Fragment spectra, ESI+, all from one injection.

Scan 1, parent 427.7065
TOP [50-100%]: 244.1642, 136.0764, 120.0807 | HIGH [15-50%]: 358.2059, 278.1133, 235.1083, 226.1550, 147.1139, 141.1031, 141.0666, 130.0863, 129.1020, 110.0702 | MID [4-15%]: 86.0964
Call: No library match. No formula scored well. Fragments with one fitting formula: 141.1031 C7H13N2O+, 120.0807 C8H10N+, 86.0964 C5H12N+. Commonly read as 120.0807 (phenylalanine immonium), though other structures fit. tR 1.8 min.

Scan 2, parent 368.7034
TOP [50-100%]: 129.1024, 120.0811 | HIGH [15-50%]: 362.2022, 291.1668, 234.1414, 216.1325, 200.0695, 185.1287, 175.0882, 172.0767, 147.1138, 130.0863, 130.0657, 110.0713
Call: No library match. No formula scored well. Fragments with one fitting formula: 130.0657 C9H8N+, 120.0811 C8H10N+, 110.0713 C5H8N3+. Commonly read as 130.0657 (indole methylene), 120.0811 (phenylalanine immonium), 110.0713 (histidine immonium), though other structures fit. tR 1.8 min.

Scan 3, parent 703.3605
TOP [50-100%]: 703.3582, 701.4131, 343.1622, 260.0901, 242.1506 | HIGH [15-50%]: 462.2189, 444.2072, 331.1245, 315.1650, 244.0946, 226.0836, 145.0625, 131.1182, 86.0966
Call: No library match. No formula scored well. Fragments with one fitting formula: 86.0966 C5H12N+. Commonly read as 86.0966 (leucine or isoleucine immonium), though other structures fit. tR 1.8 min.

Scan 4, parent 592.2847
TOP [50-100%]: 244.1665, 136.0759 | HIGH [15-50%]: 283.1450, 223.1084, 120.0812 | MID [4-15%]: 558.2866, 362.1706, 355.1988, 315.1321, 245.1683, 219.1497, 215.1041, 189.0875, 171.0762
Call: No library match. No formula scored well. Fragments with one fitting formula: 120.0812 C8H10N+. Commonly read as 120.0812 (phenylalanine immonium), though other structures fit. tR 1.9 min.

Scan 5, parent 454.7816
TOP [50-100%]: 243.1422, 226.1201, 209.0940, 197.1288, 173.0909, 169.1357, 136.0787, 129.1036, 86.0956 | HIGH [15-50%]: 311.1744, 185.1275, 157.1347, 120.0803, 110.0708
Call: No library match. No formula scored well. Fragments with one fitting formula: 157.1347 C8H17N2O+, 129.1036 C6H13N2O+. tR 1.9 min.

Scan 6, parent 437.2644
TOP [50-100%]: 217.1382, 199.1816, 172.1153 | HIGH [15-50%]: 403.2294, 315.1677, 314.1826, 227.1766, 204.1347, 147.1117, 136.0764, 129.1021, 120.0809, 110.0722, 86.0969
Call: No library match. No formula scored well. Fragments with one fitting formula: 120.0809 C8H10N+, 86.0969 C5H12N+. Commonly read as 120.0809 (phenylalanine immonium), 86.0969 (leucine or isoleucine immonium), though other structures fit. tR 1.9 min.

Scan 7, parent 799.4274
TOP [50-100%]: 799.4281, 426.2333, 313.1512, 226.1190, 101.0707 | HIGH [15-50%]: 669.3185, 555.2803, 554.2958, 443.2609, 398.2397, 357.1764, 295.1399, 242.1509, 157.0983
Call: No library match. No formula scored well. Fragments with one fitting formula: 101.0707 C4H9N2O+. tR 1.9 min.

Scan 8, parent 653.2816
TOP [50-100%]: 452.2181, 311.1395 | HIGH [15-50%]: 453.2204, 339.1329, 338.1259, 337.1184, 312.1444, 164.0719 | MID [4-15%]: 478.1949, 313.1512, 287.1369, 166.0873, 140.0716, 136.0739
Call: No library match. No formula scored well. Fragments with one fitting formula: 140.0716 C7H10NO2+. tR 1.9 min.

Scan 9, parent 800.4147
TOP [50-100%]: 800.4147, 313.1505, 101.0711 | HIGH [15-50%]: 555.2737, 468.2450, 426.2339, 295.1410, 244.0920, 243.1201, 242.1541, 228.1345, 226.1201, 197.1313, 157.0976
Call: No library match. No formula scored well. Fragments with one fitting formula: 101.0711 C4H9N2O+. tR 1.9 min.

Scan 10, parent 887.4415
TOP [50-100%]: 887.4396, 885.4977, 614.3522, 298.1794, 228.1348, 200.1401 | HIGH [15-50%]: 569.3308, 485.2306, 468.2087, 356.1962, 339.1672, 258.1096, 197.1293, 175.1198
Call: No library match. No formula scored well. tR 2.0 min.

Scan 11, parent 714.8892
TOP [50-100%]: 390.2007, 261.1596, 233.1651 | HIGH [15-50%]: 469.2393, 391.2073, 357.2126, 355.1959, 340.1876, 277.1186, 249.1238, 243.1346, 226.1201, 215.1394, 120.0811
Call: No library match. No formula scored well. Fragments with one fitting formula: 120.0811 C8H10N+. Commonly read as 120.0811 (phenylalanine immonium), though other structures fit. tR 2.1 min.

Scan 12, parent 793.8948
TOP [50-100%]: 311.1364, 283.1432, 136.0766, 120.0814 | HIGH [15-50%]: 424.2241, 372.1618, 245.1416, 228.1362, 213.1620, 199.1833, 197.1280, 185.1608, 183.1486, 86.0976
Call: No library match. No formula scored well. Fragments with one fitting formula: 136.0766 C8H10NO+, 120.0814 C8H10N+, 86.0976 C5H12N+. Commonly read as 136.0766 (tyrosine immonium), 120.0814 (phenylalanine immonium), 86.0976 (leucine or isoleucine immonium), though other structures fit. tR 2.1 min.

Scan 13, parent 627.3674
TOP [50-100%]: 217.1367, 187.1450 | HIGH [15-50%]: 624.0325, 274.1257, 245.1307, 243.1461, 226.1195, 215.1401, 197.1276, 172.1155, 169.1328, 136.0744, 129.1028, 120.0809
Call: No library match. No formula scored well. Fragments with one fitting formula: 120.0809 C8H10N+. Commonly read as 120.0809 (phenylalanine immonium), though other structures fit. tR 2.1 min.

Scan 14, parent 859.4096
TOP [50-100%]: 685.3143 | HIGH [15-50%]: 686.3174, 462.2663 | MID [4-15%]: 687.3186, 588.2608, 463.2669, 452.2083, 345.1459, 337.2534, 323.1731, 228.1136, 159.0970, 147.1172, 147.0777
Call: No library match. No formula scored well. Fragments with one fitting formula: 147.1172 C11H15+. tR 2.2 min.

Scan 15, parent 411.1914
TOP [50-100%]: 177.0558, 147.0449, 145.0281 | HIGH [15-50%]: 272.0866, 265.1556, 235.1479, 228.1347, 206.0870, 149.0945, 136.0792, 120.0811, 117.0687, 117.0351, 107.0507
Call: Ion C23H27N2O5+, likely [M+H]+ of C23H26N2O5; structure open. tR 2.2 min.
Structure candidates for C23H26N2O5 [M+H]+, most likely first: COc1cc(C=CC(=O)NCCCCNC(=O)C=Cc2ccc(O)cc2)ccc1O: 19%; Coumaroyl feruloylputrescine, COc1cc(C=CC(=O)N(CCCCN)C(=O)C=Cc2ccc(O)cc2)ccc1O: 4%; none of these: 77%
Annotated peaks: m/z 265.1556 C14H21N2O3+; m/z 235.1479 C18H19+; m/z 177.0558 C10H9O3+; m/z 147.0449 C9H7O2+; m/z 145.0281 C9H5O2+; m/z 120.0811 C8H10N+

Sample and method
Sample origin: Mus musculus
Acquired on: impact
Study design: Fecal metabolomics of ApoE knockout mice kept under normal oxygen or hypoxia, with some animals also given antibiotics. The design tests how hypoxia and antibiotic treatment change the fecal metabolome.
Material: feces
Genotype: ApoE knockout
Title: ApoE-Knockout Mice Hypoxia Antibiotics
